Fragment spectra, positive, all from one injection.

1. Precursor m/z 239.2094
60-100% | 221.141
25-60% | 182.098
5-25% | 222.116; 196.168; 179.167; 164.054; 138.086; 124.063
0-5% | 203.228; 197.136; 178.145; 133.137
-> Composition C14H27N2O+; not identified further. A better scan would help confirm this. Some main peaks are unassigned, so the spectrum may be mixed. Retention 19.8 min.

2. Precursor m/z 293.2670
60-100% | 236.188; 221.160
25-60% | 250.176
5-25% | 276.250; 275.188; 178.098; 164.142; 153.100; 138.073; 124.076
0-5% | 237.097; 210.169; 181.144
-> Composition C17H33N4+; not identified further. A better scan would help confirm this. Some main peaks are unassigned, so the spectrum may be mixed. Retention 20.0 min.

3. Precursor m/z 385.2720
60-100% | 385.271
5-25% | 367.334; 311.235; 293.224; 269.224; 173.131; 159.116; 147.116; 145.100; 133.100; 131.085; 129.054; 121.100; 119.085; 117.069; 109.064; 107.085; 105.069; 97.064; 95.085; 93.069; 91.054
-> Tentatively the lipid MG 22:6 (C25H38O4, [M+H-H2O]+). Retention 20.3 min.
Annotated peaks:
- 91.054 C7H7+
- 93.069 C7H9+
- 95.085 C7H11+
- 97.064 C6H9O+
- 105.069 C8H9+
- 107.085 C8H11+
- 109.064 C7H9O+
- 117.069 C9H9+
- 119.085 C9H11+
- 121.100 C9H13+
- 129.054 C6H9O3+
- 131.085 C10H11+
- 133.100 C10H13+
- 145.100 C11H13+
- 147.116 C11H15+
- 159.116 C12H15+
- 173.131 C13H17+
- 269.224 C20H29+
- 293.224 C22H29+
- 311.235 C22H31O+
- 385.271 C25H37O3+ (precursor)

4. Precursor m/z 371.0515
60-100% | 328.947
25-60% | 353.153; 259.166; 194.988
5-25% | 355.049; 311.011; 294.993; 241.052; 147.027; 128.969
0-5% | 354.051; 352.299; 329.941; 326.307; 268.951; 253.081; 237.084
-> Likely metal adduct ion. A better scan would help confirm this. Retention 20.4 min.

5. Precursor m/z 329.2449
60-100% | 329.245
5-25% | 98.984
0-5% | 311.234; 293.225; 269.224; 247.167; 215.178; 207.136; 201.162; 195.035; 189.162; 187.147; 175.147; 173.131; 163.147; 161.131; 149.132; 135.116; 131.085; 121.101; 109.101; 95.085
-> Composition C22H33O2+; not identified further. Retention 20.4 min.
Annotated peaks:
- 95.085 C7H11+
- 109.101 C8H13+
- 121.101 C9H13+
- 131.085 C10H11+
- 135.116 C10H15+
- 149.132 C11H17+
- 161.131 C12H17+
- 163.147 C12H19+
- 173.131 C13H17+
- 175.147 C13H19+
- 187.147 C14H19+
- 189.162 C14H21+
- 201.162 C15H21+
- 207.136 C13H19O2+
- 215.178 C16H23+
- 247.167 C16H23O2+
- 269.224 C20H29+
- 293.225 C22H29+
- 311.234 C22H31O+
- 329.245 C22H33O2+ (precursor)

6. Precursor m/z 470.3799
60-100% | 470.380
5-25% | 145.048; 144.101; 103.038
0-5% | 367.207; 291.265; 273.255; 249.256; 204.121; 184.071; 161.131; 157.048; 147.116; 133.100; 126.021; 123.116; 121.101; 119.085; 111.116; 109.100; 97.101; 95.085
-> Tentatively the lipid CAR 20:1;O (C27H51NO5, [M+H]+). Retention 20.4 min.
Annotated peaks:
- 95.085 C7H11+
- 97.101 C7H13+
- 103.038 C4H7O3+
- 109.100 C8H13+
- 111.116 C8H15+
- 119.085 C9H11+
- 121.101 C9H13+
- 123.116 C9H15+
- 133.100 C10H13+
- 144.101 C7H14NO2+
- 145.048 C6H9O4+
- 147.116 C11H15+
- 157.048 C7H9O4+
- 161.131 C12H17+
- 204.121 C9H18NO4+
- 249.256 C18H33+
- 470.380 C27H52NO5+ (precursor)

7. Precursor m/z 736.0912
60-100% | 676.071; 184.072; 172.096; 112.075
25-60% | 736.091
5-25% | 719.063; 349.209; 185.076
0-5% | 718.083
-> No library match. No confident formula. Losses from the precursor: C2H4O2 to 676.071. By mass alone: 112.075 C6H10NO+. Retention 20.7 min.

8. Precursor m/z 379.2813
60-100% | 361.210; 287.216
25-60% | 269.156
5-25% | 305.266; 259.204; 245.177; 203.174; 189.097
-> Composition C23H39O4+; not identified further. A better scan would help confirm this. Some main peaks are unassigned, so the spectrum may be mixed. Retention 20.8 min.

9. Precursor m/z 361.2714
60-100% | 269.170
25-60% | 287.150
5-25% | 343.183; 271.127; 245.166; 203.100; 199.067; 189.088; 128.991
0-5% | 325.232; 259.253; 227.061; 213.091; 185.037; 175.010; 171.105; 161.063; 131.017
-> Composition C23H37O3+; not identified further. A better scan would help confirm this. Some main peaks are unassigned, so the spectrum may be mixed. Retention 20.9 min.

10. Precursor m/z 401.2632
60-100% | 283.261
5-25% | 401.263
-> Tentatively the lipid MG 20:4 (C23H38O4, [M+Na]+). Another ion of the same compound would help confirm this. Retention 21.0 min.
Annotated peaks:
- 283.261 C18H35O2+
- 401.263 C23H38NaO4+ (precursor)

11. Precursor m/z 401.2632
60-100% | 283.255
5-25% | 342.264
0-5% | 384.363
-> Composition C23H38NaO4+; not identified further. Another ion of the same compound would help confirm this. Some main peaks are unassigned, so the spectrum may be mixed. Retention 21.0 min.

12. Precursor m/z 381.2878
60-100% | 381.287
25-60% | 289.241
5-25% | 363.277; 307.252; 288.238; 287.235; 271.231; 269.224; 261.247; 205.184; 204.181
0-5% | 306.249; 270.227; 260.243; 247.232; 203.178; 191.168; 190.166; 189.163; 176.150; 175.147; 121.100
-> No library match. No confident formula. Losses from the precursor: H2O to 363.277. By mass alone: 121.100 C9H13+. Retention 21.0 min.

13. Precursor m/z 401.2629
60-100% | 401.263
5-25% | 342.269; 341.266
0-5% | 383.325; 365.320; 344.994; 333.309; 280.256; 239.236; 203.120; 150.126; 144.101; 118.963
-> Composition C23H38NaO4+; not identified further. Another ion of the same compound would help confirm this. Retention 21.1 min.

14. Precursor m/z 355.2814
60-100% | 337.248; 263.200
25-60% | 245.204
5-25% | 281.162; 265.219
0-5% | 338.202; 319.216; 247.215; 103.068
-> Composition C21H39O4+; not identified further. A better scan would help confirm this. Some main peaks are unassigned, so the spectrum may be mixed. Retention 21.2 min.

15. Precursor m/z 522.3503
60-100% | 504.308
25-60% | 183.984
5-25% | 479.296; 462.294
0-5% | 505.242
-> Composition C26H53NO7P+; not identified further. A better scan would help confirm this. Some main peaks are unassigned, so the spectrum may be mixed. Retention 21.3 min.

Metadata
Organism: Mus musculus
Preparation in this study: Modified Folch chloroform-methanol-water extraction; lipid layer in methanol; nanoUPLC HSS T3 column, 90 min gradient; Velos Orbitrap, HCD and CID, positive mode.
Strain: C57BL/6J
Method: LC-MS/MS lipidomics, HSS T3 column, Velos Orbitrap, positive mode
Material: lung
Study: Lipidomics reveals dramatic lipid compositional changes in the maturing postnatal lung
